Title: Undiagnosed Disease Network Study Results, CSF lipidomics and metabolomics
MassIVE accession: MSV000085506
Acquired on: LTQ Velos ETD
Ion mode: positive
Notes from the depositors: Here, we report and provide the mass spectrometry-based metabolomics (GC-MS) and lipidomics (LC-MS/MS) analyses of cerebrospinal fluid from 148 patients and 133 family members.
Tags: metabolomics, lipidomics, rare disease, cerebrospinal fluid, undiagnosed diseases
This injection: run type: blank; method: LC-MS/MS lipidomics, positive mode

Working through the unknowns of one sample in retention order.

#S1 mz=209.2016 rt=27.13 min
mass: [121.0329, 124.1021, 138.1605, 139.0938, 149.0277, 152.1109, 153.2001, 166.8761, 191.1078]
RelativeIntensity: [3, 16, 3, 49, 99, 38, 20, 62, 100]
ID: Ion formula probably C13H25N2+. This scan alone may not settle the call. Much of the strong signal is not assigned to this ion.

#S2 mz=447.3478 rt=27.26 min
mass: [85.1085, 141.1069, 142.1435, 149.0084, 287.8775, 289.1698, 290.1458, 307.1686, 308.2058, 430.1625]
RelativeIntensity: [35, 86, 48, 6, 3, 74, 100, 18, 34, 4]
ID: Ion formula probably C28H47O4+. This scan alone may not settle the call. Much of the strong signal is not assigned to this ion.

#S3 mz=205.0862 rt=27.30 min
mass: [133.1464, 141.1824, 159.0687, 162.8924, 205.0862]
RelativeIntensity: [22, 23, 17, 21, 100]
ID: Ion formula C12H13O3+; adduct and structure open. This scan alone may not settle the call.

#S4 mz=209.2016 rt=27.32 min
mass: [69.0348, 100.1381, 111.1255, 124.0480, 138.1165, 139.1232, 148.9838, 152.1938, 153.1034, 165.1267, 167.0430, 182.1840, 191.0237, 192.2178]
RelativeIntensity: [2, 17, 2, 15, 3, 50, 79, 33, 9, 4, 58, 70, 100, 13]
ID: Ion formula C13H25N2+; adduct and structure open. This scan alone may not settle the call. Much of the strong signal is not assigned to this ion.

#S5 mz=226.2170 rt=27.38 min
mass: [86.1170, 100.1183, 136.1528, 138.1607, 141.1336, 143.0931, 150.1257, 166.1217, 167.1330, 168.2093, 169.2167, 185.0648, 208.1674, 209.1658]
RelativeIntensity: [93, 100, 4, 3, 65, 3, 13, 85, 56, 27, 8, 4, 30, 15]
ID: Ion formula probably C14H28NO+. This scan alone may not settle the call. Much of the strong signal is not assigned to this ion.

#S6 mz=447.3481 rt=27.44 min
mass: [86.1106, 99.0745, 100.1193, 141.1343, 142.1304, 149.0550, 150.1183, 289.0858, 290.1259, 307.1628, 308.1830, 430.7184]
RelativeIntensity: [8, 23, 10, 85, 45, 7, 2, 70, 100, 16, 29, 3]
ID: Ion formula probably C28H47O4+. This scan alone may not settle the call. Much of the strong signal is not assigned to this ion.

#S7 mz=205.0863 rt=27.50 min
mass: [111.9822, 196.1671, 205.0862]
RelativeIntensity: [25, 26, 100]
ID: Ion formula probably C12H13O3+. This scan alone may not settle the call.

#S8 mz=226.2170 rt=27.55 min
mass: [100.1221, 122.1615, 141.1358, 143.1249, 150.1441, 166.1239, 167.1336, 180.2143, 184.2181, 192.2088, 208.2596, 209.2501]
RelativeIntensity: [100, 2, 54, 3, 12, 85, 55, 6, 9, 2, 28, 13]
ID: Ion formula probably C14H28NO+. This scan alone may not settle the call. Much of the strong signal is not assigned to this ion.

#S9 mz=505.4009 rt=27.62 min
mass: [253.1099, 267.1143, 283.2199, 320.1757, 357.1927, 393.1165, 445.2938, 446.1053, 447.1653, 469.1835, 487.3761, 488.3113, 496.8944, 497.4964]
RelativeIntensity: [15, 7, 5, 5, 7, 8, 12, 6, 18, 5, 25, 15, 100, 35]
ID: Ion formula probably C30H53N2O4+. This scan alone may not settle the call. Much of the strong signal is not assigned to this ion.

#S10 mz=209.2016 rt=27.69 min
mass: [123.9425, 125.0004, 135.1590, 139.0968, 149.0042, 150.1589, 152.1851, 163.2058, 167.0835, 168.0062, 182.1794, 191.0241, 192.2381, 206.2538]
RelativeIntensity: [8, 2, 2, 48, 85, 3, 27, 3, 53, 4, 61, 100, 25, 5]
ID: Ion formula probably C13H25N2+. This scan alone may not settle the call. Much of the strong signal is not assigned to this ion.

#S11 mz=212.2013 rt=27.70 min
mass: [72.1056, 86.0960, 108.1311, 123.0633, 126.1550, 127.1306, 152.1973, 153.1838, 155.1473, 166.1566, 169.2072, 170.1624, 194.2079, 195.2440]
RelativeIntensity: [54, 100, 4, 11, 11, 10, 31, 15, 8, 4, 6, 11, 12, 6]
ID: Ion formula probably C13H26NO+.

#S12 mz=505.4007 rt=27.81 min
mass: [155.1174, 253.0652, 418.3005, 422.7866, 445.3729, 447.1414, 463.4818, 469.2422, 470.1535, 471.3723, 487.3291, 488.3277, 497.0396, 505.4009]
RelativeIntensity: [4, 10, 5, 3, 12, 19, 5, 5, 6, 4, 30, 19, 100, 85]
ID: Ion formula probably C30H53N2O4+. This scan alone may not settle the call. Much of the strong signal is not assigned to this ion.

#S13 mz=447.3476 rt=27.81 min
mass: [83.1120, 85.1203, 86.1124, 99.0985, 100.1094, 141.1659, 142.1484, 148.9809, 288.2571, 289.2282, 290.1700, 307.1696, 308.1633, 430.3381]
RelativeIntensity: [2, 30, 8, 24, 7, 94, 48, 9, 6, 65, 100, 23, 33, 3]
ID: Ion formula probably C28H47O4+. This scan alone may not settle the call. Much of the strong signal is not assigned to this ion.

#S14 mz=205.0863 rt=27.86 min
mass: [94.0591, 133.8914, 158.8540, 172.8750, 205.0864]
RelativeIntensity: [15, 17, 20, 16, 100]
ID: Ion formula probably C12H13O3+. This scan alone may not settle the call.

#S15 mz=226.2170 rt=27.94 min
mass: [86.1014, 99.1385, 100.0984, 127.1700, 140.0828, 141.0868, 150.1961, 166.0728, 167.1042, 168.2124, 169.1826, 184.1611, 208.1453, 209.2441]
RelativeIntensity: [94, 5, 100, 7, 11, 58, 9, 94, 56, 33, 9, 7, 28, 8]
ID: Ion formula probably C14H28NO+. This scan alone may not settle the call. Much of the strong signal is not assigned to this ion.

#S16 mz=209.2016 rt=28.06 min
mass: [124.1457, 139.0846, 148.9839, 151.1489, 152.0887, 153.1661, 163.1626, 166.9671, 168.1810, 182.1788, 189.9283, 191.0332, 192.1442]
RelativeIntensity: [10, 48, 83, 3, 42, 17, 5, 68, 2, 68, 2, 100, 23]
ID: Ion formula C13H25N2+; adduct and structure open. This scan alone may not settle the call. Much of the strong signal is not assigned to this ion.

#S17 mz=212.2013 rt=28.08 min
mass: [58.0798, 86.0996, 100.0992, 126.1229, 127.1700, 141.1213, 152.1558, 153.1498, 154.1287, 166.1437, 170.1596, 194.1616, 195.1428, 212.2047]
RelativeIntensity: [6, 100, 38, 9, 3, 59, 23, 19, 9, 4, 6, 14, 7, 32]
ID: Ion formula probably C13H26NO+. This scan alone may not settle the call. Much of the strong signal is not assigned to this ion.

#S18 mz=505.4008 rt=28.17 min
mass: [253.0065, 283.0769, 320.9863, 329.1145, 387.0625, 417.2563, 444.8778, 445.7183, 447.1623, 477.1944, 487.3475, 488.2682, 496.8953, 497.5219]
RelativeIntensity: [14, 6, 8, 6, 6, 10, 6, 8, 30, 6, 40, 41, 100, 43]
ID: Ion formula probably C30H53N2O4+. This scan alone may not settle the call. Much of the strong signal is not assigned to this ion.

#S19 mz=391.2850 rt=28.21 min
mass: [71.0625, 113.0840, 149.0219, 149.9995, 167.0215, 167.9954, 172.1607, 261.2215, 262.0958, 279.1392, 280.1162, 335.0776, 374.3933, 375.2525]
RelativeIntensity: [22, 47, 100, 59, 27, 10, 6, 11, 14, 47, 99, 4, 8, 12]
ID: Ion formula probably C24H39O4+. Much of the strong signal is not assigned to this ion.

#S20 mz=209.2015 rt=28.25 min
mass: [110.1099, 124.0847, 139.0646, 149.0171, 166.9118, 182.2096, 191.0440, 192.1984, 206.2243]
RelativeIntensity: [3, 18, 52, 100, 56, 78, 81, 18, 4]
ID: Ion formula C13H25N2+; adduct and structure open. This scan alone may not settle the call. Much of the strong signal is not assigned to this ion.

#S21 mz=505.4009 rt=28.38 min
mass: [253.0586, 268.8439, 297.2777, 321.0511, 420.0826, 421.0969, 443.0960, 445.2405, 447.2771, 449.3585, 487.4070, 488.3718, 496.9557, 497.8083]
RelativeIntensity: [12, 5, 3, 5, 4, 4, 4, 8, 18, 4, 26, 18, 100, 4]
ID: Ion formula probably C30H53N2O4+. This scan alone may not settle the call.

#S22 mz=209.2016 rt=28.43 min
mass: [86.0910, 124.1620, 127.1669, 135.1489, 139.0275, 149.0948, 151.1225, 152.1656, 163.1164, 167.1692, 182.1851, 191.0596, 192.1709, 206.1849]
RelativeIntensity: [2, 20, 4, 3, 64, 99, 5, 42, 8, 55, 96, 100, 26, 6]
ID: Ion formula C13H25N2+; adduct and structure open. This scan alone may not settle the call. Much of the strong signal is not assigned to this ion.

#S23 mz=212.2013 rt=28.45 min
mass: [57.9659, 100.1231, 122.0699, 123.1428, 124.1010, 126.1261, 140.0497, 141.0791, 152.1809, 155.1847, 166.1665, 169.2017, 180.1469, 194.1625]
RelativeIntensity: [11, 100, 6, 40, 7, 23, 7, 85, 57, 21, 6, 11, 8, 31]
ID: Ion formula probably C13H26NO+. Much of the strong signal is not assigned to this ion.

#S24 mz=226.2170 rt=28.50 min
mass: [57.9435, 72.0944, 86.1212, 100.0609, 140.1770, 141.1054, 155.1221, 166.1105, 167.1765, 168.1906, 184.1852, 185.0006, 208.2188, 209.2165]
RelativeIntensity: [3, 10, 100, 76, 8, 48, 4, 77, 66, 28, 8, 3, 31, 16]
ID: Ion formula probably C14H28NO+. This scan alone may not settle the call. Much of the strong signal is not assigned to this ion.

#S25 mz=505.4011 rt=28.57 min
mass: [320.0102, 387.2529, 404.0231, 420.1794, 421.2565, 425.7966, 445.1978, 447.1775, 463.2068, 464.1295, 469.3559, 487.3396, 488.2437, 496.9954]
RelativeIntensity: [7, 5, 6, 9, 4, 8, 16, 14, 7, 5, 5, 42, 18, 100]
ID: Ion formula probably C30H53N2O4+. This scan alone may not settle the call. Much of the strong signal is not assigned to this ion.

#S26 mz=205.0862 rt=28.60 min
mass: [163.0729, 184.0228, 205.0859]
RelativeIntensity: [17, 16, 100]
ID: Ion formula probably C12H13O3+. This scan alone may not settle the call.

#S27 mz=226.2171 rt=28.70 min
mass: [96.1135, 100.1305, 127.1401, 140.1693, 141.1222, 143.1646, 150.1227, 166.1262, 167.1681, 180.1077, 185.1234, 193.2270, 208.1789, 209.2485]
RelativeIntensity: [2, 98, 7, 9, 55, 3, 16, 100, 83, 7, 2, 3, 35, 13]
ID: Ion formula probably C14H28NO+. This scan alone may not settle the call. Much of the strong signal is not assigned to this ion.

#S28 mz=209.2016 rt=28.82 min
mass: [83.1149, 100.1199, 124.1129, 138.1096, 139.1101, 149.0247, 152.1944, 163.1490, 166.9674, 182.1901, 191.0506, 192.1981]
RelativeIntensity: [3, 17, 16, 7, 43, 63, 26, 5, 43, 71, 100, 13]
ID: Ion formula probably C13H25N2+. This scan alone may not settle the call.

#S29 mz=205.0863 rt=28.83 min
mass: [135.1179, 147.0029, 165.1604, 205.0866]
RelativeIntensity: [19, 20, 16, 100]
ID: Ion formula C12H13O3+; adduct and structure open. This scan alone may not settle the call.
